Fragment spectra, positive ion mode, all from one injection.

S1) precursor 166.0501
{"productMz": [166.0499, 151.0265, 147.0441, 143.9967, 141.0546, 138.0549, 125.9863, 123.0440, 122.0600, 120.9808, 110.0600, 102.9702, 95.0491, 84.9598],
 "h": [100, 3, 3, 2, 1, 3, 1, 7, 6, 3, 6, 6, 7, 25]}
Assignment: Ion formula C8H8NO3+; adduct and structure open. Possibly formed in the source. Eluted at 112 s.

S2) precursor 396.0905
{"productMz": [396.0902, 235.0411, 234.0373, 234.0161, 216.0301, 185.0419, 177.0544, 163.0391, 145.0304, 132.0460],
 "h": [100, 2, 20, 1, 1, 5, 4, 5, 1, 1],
 "annotation": ["precursor", "", "C9H9NNaO5+", "", "C11H6NO4+", "C6H10NaO5+", "C10H9O3+", "C9H7O3+", "", ""]}
Assignment: [M+Na]+ of C15H19NO10; a weak lead is DIMBOA + O-Hex, COc1ccc2c(c1)OC(OC1OC(CO)C(O)C(O)C1O)C(=O)N2O or something close to it. Estimated probability 0.68. Eluted at 108 s.
Chance of each structure for C15H19NO10 [M+Na]+: DIMBOA + O-Hex, COc1ccc2c(c1)OC(OC1OC(CO)C(O)C(O)C1O)C(=O)N2O, p=0.68 | COc1ccc2c(c1)OC(O)C(=O)N2OC1OC(CO)C(O)C(O)C1O, p=0.04 | something else, p=0.28

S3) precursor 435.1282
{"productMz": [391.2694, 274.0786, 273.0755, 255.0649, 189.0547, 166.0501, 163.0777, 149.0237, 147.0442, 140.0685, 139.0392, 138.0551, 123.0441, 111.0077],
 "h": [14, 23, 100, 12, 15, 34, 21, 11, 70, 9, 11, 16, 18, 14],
 "annotation": ["", "", "C15H13O5+", "C15H11O4+", "C11H9O3+", "", "", "C8H5O3+", "C9H7O2+", "", "C7H7O3+", "", "C7H7O2+", "C5H3O3+"]}
Assignment: C21H23O10+; most likely C21H22O10 as [M+H]+. No structure assigned. Estimated probability 0.86. Eluted at 94 s.

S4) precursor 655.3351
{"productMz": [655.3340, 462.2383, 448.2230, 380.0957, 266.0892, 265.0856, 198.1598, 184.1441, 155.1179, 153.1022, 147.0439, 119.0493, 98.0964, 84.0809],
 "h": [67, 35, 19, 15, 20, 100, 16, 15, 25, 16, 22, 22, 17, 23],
 "annotation": ["precursor", "C27H32N3O4+", "C26H30N3O4+", "", "", "C17H13O3+", "C10H20N3O+", "C9H18N3O+", "C8H15N2O+", "C8H13N2O+", "C9H7O2+", "C8H7O+", "C6H12N+", "C5H10N+"]}
Assignment: Ion formula probably C34H47N4O9+. Estimated probability 0.56. Eluted at 115 s.

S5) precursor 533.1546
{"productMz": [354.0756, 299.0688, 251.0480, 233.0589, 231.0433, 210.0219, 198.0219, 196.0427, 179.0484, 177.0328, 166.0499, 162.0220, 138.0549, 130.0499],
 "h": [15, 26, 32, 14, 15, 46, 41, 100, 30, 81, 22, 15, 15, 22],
 "annotation": ["C14H16N3O6S+", "C12H15N2O5S+", "", "", "", "C9H8NO3S+", "C8H8NO3S+", "C9H10NO2S+", "", "", "C8H8NO3+", "C5H8NO3S+", "C7H8NO2+", "C5H8NO3+"]}
Assignment: C20H29N4O11S+; most likely C20H28N4O11S as [M+H]+. No structure assigned. Likely class: Carboxylic acids and derivatives. Estimated probability 0.81. Eluted at 101 s.

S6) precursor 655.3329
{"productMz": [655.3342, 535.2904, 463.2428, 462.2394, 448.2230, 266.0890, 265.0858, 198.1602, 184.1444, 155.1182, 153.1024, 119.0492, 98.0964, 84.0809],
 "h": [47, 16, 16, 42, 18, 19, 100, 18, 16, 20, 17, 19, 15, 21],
 "annotation": ["precursor", "", "", "C27H32N3O4+", "C26H30N3O4+", "", "C17H13O3+", "C10H20N3O+", "C9H18N3O+", "C8H15N2O+", "C8H13N2O+", "C8H7O+", "C6H12N+", "C5H10N+"]}
Assignment: Ion formula probably C34H47N4O9+. Estimated probability 0.56. Eluted at 124 s.

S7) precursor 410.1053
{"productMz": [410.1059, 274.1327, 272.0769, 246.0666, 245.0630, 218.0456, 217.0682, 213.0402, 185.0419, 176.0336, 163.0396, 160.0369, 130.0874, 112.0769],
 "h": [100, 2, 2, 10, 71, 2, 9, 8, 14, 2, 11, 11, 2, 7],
 "annotation": ["precursor", "", "", "", "C8H14NaO7+", "", "C7H14NaO6+", "C9H9O6+", "C6H10NaO5+", "", "C9H7O3+", "C7H7NNaO2+", "", ""]}
Assignment: C16H21NNaO10+; most likely C16H21NO10 as [M+Na]+. No structure assigned. This scan alone may not settle the call. Estimated probability 0.81. Eluted at 104 s.
Chance of each structure for C16H21NO10 [M+Na]+: COc1ccc2c(c1OC)OC(OC1OC(CO)C(O)C(O)C1O)C(=O)N2, p=0.34 | CON1C(=O)C(OC2OC(CO)C(O)C(O)C2O)Oc2cc(CO)ccc21, p=0.03 | something else, p=0.63

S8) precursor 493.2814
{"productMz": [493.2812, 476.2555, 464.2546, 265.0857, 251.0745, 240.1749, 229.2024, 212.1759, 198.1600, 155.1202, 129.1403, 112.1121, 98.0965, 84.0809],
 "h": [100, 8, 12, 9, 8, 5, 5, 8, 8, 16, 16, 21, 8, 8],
 "annotation": ["precursor", "C28H34N3O4+ loss of NH3", "C27H34N3O4+ loss of CH3N", "C17H13O3+", "", "C17H22N+", "C11H25N4O+", "C11H22N3O+", "C10H20N3O+", "", "", "C7H14N+", "C6H12N+", "C5H10N+"]}
Assignment: [M+H]+ of C28H36N4O4; a weak lead is O=C1C2c3cc(ccc3OC2c2ccc(O)cc2)C2CC(O)=NCCCN1CCCCNCCCN2 or something close to it. Estimated probability 0.52. Eluted at 96 s.
Chance of each structure for C28H36N4O4 [M+H]+: O=C1C2c3cc(ccc3OC2c2ccc(O)cc2)C2CC(O)=NCCCN1CCCCNCCCN2, p=0.42 | O=C1CC2NCCCNCCCCN(CCCN1)C(=O)C1c3c(cccc32)OC1c1ccc(O)cc1, p=0.13 | O=C1CC2NCCCNCCCCN(CCCN1)C(=O)C=Cc1ccc(O)c(c1)Oc1ccc2cc1, p=0.06 | something else, p=0.39

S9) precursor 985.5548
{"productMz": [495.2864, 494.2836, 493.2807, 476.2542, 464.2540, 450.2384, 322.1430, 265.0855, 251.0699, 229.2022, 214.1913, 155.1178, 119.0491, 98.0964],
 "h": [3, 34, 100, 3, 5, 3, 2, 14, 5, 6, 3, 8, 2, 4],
 "annotation": ["", "", "", "", "", "", "", "", "C16H11O3+", "C11H25N4O+", "", "C8H15N2O+", "", "C6H12N+"]}
Assignment: Ion formula probably C56H73N8O8+. Estimated probability 0.62. Eluted at 127 s.

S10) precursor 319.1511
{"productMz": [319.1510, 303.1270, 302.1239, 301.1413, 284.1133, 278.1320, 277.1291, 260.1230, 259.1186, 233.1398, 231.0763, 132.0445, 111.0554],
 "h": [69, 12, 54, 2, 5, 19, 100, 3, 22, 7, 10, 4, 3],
 "annotation": ["precursor", "", "C14H16N5O3+ loss of NH3", "", "C14H14N5O2+ loss of H2O + NH3", "", "C13H17N4O3+ loss of CH2N2", "", "C13H15N4O2+ loss of CH4N2O", "C12H17N4O+ loss of C2H2N2O2", "C12H11N2O3+ loss of C2H8N4", "", ""]}
Assignment: Ion formula probably C14H19N6O3+. Estimated probability 0.77. Eluted at 101 s.

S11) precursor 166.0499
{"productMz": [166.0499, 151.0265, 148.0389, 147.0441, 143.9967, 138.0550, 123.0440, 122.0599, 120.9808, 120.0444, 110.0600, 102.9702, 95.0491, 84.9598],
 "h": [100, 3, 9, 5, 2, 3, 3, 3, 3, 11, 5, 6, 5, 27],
 "annotation": ["precursor", "C7H5NO3+•", "C8H6NO2+ loss of H2O", "", "", "C7H8NO2+ loss of CO", "C7H7O2+ loss of HNCO", "C7H8NO+ loss of CO2", "", "C7H6NO+ loss of CH2O2", "C6H8NO+ loss of C2O2", "", "C6H7O+ loss of C2HNO2", ""]}
Assignment: Ion formula probably C8H8NO3+. Possibly formed in the source. Estimated probability 0.81. Eluted at 106 s.

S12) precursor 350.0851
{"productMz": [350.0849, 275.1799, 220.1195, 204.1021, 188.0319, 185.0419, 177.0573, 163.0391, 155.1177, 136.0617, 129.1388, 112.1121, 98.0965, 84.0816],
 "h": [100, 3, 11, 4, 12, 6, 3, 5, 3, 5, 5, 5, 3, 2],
 "annotation": ["precursor", "", "", "C12H14NO2+", "C8H7NNaO3+", "C6H10NaO5+", "C13H7N+•", "C9H7O3+", "", "", "", "C7H14N+", "C6H12N+", "C5H10N+"]}
Assignment: C14H17NNaO8+; most likely C14H17NO8 as [M+Na]+. No structure assigned. This scan alone may not settle the call. Estimated probability 0.90. Eluted at 104 s.

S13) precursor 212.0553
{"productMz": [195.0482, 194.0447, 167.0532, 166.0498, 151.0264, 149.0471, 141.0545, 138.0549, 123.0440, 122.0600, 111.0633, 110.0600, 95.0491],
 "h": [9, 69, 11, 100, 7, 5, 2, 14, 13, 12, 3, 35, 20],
 "annotation": ["", "C9H8NO4+ loss of H2O", "", "C8H8NO3+ loss of CH2O2", "", "", "", "C7H8NO2+ loss of C2H2O3", "C7H7O2+ loss of C2H3NO3", "C7H8NO+ loss of C2H2O4", "", "C6H8NO+", "C6H7O+"]}
Assignment: [M+H]+ of C9H9NO5, probably DIMBOA, COc1ccc2c(c1)OC(O)C(=O)N2O. Likely class: Benzoxazines. Estimated probability 0.80. Eluted at 129 s.
Chance of each structure for C9H9NO5 [M+H]+: DIMBOA, COc1ccc2c(c1)OC(O)C(=O)N2O, p=0.80 | something else, p=0.20

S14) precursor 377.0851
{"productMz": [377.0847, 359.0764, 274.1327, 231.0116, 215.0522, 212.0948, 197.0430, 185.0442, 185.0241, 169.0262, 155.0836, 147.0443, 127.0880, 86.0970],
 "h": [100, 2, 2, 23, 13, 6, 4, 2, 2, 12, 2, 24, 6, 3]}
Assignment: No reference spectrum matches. Ranked ion formulas (unconfirmed): C12H18N4O8P+ (score 0.10, explains 82%). Small ions: 86.0970 C5H12N+. Eluted at 111 s.

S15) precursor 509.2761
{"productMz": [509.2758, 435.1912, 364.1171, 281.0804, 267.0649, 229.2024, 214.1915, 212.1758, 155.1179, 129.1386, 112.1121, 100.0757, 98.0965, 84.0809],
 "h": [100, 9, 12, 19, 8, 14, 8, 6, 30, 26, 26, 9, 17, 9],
 "annotation": ["precursor", "C25H27N2O5+ loss of C3H10N2", "C21H18NO5+", "C17H13O4+", "C16H11O4+", "C11H25N4O+", "C11H24N3O+", "C11H22N3O+", "C8H15N2O+", "C7H17N2+", "C7H14N+", "C5H10NO+", "C6H12N+", "C5H10N+"]}
Assignment: C28H37N4O5+; most likely C28H36N4O5 as [M+H]+. No structure assigned. Estimated probability 0.81. Eluted at 111 s.

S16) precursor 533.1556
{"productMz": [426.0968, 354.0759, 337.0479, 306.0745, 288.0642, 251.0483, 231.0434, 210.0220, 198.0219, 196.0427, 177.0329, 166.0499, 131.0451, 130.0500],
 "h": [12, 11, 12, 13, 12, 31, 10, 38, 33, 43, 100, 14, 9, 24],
 "annotation": ["C17H20N3O8S+", "C14H16N3O6S+", "C14H13N2O6S+", "", "", "", "", "C9H8NO3S+", "C8H8NO3S+", "C9H10NO2S+", "", "C8H8NO3+", "C4H7N2O3+", "C5H8NO3+"]}
Assignment: C20H29N4O11S+; most likely C20H28N4O11S as [M+H]+. No structure assigned. Estimated probability 0.81. Eluted at 107 s.

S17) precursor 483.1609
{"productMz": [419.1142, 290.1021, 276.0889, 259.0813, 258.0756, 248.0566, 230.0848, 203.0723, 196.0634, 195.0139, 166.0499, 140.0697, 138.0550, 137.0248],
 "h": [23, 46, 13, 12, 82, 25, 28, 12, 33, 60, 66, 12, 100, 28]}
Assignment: Probably not a sample metabolite as such: calcium adduct ion, CaC15H31N4O11+. Estimated probability 0.51. Eluted at 111 s.

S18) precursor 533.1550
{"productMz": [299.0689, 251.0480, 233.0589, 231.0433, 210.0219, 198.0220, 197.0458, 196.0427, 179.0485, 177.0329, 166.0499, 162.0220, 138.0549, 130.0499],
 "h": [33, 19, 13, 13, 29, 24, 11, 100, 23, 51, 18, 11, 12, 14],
 "annotation": ["C12H15N2O5S+", "", "", "", "C9H8NO3S+", "C8H8NO3S+", "", "C9H10NO2S+", "", "", "C8H8NO3+", "C5H8NO3S+", "C7H8NO2+", "C5H8NO3+"]}
Assignment: C20H29N4O11S+; most likely C20H28N4O11S as [M+H]+. No structure assigned. Likely class: Carboxylic acids and derivatives. Estimated probability 0.81. Eluted at 95 s.

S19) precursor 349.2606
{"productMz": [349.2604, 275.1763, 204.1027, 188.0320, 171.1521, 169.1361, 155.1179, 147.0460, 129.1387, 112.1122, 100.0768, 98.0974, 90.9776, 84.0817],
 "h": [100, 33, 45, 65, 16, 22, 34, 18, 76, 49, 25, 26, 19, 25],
 "annotation": ["precursor", "C16H23N2O2+ loss of C3H10N2", "C12H14NO2+", "", "", "", "C8H15N2O+", "", "C7H17N2+", "C7H14N+", "", "C6H12N+", "", "C5H10N+"]}
Assignment: Ion formula probably C19H33N4O2+. Estimated probability 0.61. Eluted at 94 s.
Chance of each structure for C19H32N4O2 [M+H]+: 8-(4-hydroxyphenyl)-1,5,9,13-tetrazacycloheptadecan-6-one, OC1=NCCCNCCCCNCCCNC(c2ccc(O)cc2)C1 (in silico), p=0.09 | 8-(3-hydroxyphenyl)-1,5,9,13-tetrazacycloheptadecan-6-one, O=C1CC(c2cccc(O)c2)NCCCNCCCCNCCCN1, p=0.04 | NCCCNCCCCNCCCNC(=O)C=Cc1ccc(O)cc1 (in silico), p=0.03 | something else, p=0.84

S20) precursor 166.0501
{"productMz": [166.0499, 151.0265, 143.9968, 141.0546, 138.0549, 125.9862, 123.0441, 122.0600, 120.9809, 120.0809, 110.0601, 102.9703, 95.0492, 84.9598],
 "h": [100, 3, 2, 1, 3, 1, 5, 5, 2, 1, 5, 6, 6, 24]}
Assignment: Probably not a sample metabolite as such: calcium adduct ion, CaC2H12N3O3+. Estimated probability 0.59. Eluted at 94 s.

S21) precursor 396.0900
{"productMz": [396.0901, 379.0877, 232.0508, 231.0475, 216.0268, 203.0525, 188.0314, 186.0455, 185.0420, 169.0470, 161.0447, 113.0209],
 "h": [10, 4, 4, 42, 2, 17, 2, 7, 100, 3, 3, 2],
 "annotation": ["precursor", "", "", "C7H12NaO7+", "", "C6H12NaO6+", "", "", "C6H10NaO5+", "", "", ""]}
Assignment: [M+Na]+ of C15H19NO10; probably DIMBOA + O-Hex, COc1ccc2c(c1)OC(OC1OC(CO)C(O)C(O)C1O)C(=O)N2O or a near isomer. Estimated probability 0.86. Eluted at 119 s.
Chance of each structure for C15H19NO10 [M+Na]+: DIMBOA + O-Hex, COc1ccc2c(c1)OC(OC1OC(CO)C(O)C(O)C1O)C(=O)N2O, p=0.86 | something else, p=0.14

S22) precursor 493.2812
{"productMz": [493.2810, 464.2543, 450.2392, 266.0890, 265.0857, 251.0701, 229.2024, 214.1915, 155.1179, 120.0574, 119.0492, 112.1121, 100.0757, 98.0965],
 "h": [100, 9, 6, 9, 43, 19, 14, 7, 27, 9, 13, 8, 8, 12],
 "annotation": ["precursor", "C27H34N3O4+ loss of CH3N", "C26H32N3O4+ loss of C2H5N", "", "C17H13O3+", "C16H11O3+", "C11H25N4O+", "C11H24N3O+", "C8H15N2O+", "C8H8O+•", "C8H7O+", "C7H14N+", "C5H10NO+", "C6H12N+"]}
Assignment: [M+H]+ of C28H36N4O4; a weak lead is O=C1C2c3cc(ccc3OC2c2ccc(O)cc2)C2CC(O)=NCCCN1CCCCNCCCN2 or something close to it. Estimated probability 0.52. Eluted at 125 s.
Chance of each structure for C28H36N4O4 [M+H]+: O=C1C2c3cc(ccc3OC2c2ccc(O)cc2)C2CC(O)=NCCCN1CCCCNCCCN2, p=0.35 | O=C1CC2NCCCNCCCCN(CCCN1)C(=O)C=Cc1ccc(O)c(c1)Oc1ccc2cc1, p=0.12 | O=C1CC2NCCCNCCCCN(CCCN1)C(=O)C1c3c(cccc32)OC1c1ccc(O)cc1, p=0.11 | O=C1CC2NCCCCNCCCN(CCCN1)C(=O)C1c3cc2ccc3OC1c1ccc(O)cc1, p=0.06 | something else, p=0.36

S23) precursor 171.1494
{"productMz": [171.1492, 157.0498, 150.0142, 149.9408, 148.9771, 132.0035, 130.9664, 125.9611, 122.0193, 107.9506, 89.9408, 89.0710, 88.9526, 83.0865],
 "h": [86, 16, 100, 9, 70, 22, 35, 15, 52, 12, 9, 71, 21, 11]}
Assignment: Ion formula probably C9H19N2O+. The call may need more than this one scan. Much of the strong signal is not assigned to this ion. Eluted at 99 s.

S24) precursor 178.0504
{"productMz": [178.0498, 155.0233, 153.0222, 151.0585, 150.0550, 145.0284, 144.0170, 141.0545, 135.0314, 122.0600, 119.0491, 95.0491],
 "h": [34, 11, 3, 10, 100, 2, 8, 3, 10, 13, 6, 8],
 "annotation": ["precursor", "", "", "", "C8H8NO2+ loss of CO", "", "", "", "C7H5NO2+•", "C7H8NO+ loss of C2O2", "C8H7O+ loss of CHNO2", "C6H7O+ loss of C3HNO2"]}
Assignment: C9H8NO3+; most likely C9H7NO3 as [M+H]+. No structure assigned. Estimated probability 0.80. Eluted at 129 s.
Chance of each structure for C9H7NO3 [M+H]+: 5-Methoxyisatin, COc1ccc2c(c1)C(=O)C(=O)N2, p=0.18 | something else, p=0.82

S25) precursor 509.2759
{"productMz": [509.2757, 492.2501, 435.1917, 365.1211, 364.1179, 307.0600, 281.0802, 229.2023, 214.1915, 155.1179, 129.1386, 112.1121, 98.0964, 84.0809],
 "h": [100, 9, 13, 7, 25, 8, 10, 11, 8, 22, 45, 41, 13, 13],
 "annotation": ["precursor", "C28H34N3O5+ loss of NH3", "C25H27N2O5+ loss of C3H10N2", "", "C21H18NO5+", "C18H11O5+", "C17H13O4+", "C11H25N4O+", "C11H24N3O+", "C8H15N2O+", "C7H17N2+", "C7H14N+", "C6H12N+", "C5H10N+"]}
Assignment: C28H37N4O5+; most likely C28H36N4O5 as [M+H]+. No structure assigned. Estimated probability 0.81. Eluted at 117 s.

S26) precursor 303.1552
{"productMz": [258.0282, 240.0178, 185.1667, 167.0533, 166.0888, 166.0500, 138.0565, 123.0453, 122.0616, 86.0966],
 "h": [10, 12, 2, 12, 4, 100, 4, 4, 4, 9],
 "annotation": ["", "", "", "", "", "C8H8NO3+", "", "", "", "C5H12N+"]}
Assignment: C13H23N2O6+; most likely C13H19NO6 as [M+NH4]+. No structure assigned. This scan alone may not settle the call. Estimated probability 0.71. Eluted at 95 s.

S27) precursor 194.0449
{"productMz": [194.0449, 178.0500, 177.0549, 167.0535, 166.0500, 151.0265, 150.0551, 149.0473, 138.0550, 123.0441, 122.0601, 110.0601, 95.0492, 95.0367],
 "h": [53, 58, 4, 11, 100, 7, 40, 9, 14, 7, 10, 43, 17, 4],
 "annotation": ["precursor", "", "", "", "C8H8NO3+ loss of CO", "", "C8H8NO2+ loss of CO2", "", "C7H8NO2+ loss of C2O2", "C7H7O2+ loss of C2HNO2", "C7H8NO+ loss of C2O3", "C6H8NO+ loss of C3O3", "C6H7O+ loss of C3HNO3", ""]}
Assignment: Ion formula C9H8NO4+; adduct and structure open. Estimated probability 1.00. Eluted at 125 s.
Chance of each structure for C9H9NO5 [M+H-H2O]+: DIMBOA, COc1ccc2c(c1)OC(O)C(=O)N2O, p=0.30 | something else, p=0.70

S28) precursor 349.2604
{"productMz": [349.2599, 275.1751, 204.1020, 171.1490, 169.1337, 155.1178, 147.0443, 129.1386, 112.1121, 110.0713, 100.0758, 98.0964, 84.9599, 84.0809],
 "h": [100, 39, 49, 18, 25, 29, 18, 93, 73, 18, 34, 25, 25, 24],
 "annotation": ["precursor", "C16H23N2O2+ loss of C3H10N2", "C12H14NO2+", "C9H19N2O+", "C9H17N2O+", "C8H15N2O+", "C9H7O2+", "C7H17N2+", "C7H14N+", "C5H8N3+", "C5H10NO+", "C6H12N+", "", "C5H10N+"]}
Assignment: Ion formula probably C19H33N4O2+. Possibly formed in the source. Estimated probability 0.66. Eluted at 112 s.

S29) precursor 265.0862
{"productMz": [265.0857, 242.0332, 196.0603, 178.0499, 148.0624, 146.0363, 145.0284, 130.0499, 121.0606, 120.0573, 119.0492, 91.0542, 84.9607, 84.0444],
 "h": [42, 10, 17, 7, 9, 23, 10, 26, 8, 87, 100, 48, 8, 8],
 "annotation": ["precursor", "", "", "", "", "C9H6O2+•", "C9H5O2+", "", "", "C8H8O+•", "C8H7O+", "C7H7+", "", ""]}
Assignment: Ion formula C17H13O3+; adduct and structure open. This scan alone may not settle the call. Estimated probability 0.95. Eluted at 127 s.

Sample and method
Organism or sample type: Zea mays
Mass spectrometer: Q-Exactive
Preparation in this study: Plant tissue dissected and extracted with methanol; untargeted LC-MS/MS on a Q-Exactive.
Material: corn plant tissue
Treatment: untreated control
Extract: methanol
Dataset: Corn-Bacillus Interaction V
